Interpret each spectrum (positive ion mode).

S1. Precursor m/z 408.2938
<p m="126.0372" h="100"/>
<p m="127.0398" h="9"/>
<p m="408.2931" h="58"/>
Likely formula C24H41NO2S ([M+H]+, ion C24H42NO2S+). tR 10.0 min.
Peak assignments: 126.0372 C6H8NS+; 408.2931 C24H42NO2S+ precursor

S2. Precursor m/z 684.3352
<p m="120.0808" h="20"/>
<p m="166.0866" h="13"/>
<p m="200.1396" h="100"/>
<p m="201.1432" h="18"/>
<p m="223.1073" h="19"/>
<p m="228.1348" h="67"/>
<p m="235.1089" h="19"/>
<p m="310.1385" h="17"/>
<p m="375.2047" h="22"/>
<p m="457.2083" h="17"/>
Small ions: 166.0866 C9H12NO2+, 120.0808 C8H10N+. Commonly read as 120.0808 (phenylalanine immonium), though other structures fit. No confident formula. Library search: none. tR 4.4 min.

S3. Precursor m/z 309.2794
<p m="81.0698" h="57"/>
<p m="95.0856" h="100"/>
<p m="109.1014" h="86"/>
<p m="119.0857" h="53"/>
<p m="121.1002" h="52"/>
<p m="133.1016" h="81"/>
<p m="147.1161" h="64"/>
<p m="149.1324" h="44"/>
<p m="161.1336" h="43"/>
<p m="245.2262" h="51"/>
A weak lead: FA 18:2 ethyl ester, C20H36O2, [M+H]+. tR 9.8 min.
Peak assignments: 81.0698 C6H9+; 95.0856 C7H11+; 109.1014 C8H13+; 119.0857 C9H11+ (C11H26O2 lost); 121.1002 C9H13+ (C11H24O2 lost); 133.1016 C10H13+ (C10H24O2 lost); 147.1161 C11H15+ (C9H22O2 lost); 149.1324 C11H17+ (C9H20O2 lost); 245.2262 C18H29+ (C2H8O2 lost)

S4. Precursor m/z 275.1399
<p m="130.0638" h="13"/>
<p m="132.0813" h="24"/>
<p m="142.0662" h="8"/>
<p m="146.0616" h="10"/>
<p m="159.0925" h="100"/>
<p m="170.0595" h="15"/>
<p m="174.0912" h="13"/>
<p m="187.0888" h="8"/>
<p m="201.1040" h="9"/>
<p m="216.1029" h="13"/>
Tentatively ethyl (2S)-2-acetamido-3-(1H-indol-3-yl)propanoate, CCOC(=O)C(Cc1c[nH]c2ccccc12)NC(C)=O (C15H18N2O3, [M+H]+). tR 4.7 min.
Structure candidates for C15H18N2O3 [M+H]+, most likely first: ethyl (2S)-2-acetamido-3-(1H-indol-3-yl)propanoate, CCOC(=O)C(Cc1c[nH]c2ccccc12)NC(C)=O (55%); not listed (45%)
Peak assignments: 132.0813 C9H10N+ (C6H9NO3 lost); 159.0925 C10H11N2+ (C5H8O3 lost); 170.0595 C11H8NO+ (C4H11NO2 lost); 174.0912 C11H12NO+ (C4H7NO2 lost)

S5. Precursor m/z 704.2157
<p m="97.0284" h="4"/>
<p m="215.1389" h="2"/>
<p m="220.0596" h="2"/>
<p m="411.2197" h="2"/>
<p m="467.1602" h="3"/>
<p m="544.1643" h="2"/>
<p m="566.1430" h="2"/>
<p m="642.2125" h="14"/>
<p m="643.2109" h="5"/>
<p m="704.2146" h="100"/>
Likely formula C31H39NO16 ([M+Na]+, ion C31H39NNaO16+). This ion alone may not settle the call. tR 4.0 min.
Peak assignments: 97.0284 C5H5O2+; 220.0596 C11H10NO4+; 411.2197 C28H29NO2+•; 467.1602 C15H31O16+; 566.1430 C29H26O12+•; 643.2109 C28H37NO16+•; 704.2146 C31H39NNaO16+ precursor

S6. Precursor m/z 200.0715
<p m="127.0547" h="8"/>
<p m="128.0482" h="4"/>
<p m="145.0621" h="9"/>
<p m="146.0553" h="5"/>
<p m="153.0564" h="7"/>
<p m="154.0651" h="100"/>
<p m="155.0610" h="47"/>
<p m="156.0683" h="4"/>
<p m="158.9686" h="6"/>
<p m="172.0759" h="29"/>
Likely formula C12H9NO2 ([M+H]+, ion C12H10NO2+). tR 1.6 min.
Peak assignments: 127.0547 C10H7+ (C2H3NO2 lost); 154.0651 C11H8N+ (CH2O2 lost); 172.0759 C11H10NO+ (CO lost)

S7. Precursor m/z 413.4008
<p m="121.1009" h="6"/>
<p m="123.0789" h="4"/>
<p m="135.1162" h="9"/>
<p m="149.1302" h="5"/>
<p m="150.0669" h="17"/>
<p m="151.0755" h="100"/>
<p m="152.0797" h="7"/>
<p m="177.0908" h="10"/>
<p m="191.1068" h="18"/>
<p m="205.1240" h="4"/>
Small ions: 151.0755 C9H11O2+, 121.1009 C9H13+. Formula candidates: C26H53O3+ (score 0.30, explains 60%). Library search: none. tR 10.9 min.

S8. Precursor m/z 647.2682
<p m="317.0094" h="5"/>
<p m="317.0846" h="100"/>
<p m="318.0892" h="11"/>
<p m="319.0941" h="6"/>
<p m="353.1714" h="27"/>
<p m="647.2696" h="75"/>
Likely formula C31H44O13 ([M+Na]+, ion C31H44NaO13+). tR 5.1 min.
Peak assignments: 317.0846 C11H18NaO9+; 319.0941 C18H16NaO4+; 353.1714 C20H26NaO4+; 647.2696 C31H44NaO13+ precursor

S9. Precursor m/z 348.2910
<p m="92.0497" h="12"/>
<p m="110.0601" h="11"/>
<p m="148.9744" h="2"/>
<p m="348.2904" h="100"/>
Best ion formula, uncertain: C22H38NO2+. tR 9.4 min.
Peak assignments: 92.0497 C6H6N+; 110.0601 C6H8NO+; 348.2904 C22H38NO2+ precursor

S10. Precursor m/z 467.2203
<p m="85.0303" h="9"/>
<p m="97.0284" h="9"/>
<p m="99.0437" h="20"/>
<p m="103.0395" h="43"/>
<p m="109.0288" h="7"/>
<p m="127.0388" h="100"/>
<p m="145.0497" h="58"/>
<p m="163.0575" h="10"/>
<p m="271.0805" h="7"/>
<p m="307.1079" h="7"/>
Small ions: 145.0497 C6H9O4+, 127.0388 C6H7O3+, 109.0288 C6H5O2+, 103.0395 C4H7O3+, 99.0437 C5H7O2+, 97.0284 C5H5O2+. No confident formula. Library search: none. tR 3.4 min.

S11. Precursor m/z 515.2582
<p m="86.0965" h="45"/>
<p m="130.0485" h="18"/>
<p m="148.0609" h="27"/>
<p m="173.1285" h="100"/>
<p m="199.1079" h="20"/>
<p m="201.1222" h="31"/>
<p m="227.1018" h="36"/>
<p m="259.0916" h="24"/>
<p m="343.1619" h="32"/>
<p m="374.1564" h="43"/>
Small ions: 173.1285 C8H17N2O2+, 148.0609 C5H10NO4+, 86.0965 C5H12N+. Commonly read as 86.0965 (leucine or isoleucine immonium), though other structures fit. No confident formula. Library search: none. tR 4.0 min.

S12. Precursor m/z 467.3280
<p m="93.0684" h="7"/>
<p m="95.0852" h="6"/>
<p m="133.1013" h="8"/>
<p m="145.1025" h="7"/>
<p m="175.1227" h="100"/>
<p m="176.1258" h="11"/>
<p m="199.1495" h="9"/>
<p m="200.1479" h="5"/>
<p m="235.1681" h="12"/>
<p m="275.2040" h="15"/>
Small ions: 133.1013 C10H13+, 95.0852 C7H11+. No confident formula. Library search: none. tR 5.9 min.

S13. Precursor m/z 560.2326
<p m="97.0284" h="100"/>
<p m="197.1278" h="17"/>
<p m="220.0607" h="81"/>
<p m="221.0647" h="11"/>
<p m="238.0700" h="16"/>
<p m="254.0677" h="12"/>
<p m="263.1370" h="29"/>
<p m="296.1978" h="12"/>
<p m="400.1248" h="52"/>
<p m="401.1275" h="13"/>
Small ions: 97.0284 C5H5O2+. No confident formula. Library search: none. tR 4.2 min.

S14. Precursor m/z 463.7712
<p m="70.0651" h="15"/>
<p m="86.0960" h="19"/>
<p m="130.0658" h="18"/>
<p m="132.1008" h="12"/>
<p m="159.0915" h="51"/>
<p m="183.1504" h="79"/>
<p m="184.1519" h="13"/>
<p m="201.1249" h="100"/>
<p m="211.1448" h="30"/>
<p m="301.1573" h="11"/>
Small ions: 159.0915 C10H11N2+, 86.0960 C5H12N+, 70.0651 C4H8N+. Commonly read as 159.0915 (tryptophan immonium), 86.0960 (leucine or isoleucine immonium), though other structures fit. No confident formula. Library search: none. tR 5.4 min.

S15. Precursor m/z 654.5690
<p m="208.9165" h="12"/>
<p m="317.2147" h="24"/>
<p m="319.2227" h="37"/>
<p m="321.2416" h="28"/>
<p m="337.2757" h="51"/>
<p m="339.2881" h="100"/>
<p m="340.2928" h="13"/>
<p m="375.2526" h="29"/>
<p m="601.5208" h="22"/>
Best ion formula, uncertain: C39H76NO6+. This ion alone may not settle the call. tR 11.1 min.

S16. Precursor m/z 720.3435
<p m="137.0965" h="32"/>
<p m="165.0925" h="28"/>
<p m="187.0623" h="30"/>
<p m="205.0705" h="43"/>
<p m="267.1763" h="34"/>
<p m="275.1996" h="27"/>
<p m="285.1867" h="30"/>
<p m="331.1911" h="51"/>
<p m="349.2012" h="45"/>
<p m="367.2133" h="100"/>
Small ions: 137.0965 C9H13O+. No confident formula. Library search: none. tR 4.3 min.

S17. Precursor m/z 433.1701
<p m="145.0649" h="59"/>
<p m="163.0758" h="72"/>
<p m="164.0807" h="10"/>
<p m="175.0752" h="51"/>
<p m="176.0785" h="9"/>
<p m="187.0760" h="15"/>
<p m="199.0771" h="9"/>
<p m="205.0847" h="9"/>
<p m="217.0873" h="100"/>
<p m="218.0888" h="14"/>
The ion at 217.0873 would be the monomer if this is a proton-bound dimer. No confident formula. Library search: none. tR 2.1 min.

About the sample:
Source given for the study: food metagenome
Mass spectrometer: maXis
Material: food and beverage
Extract: ethanol
Method: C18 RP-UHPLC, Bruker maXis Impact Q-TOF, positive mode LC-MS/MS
Project: Global Foodomics dataset 3500
Accession: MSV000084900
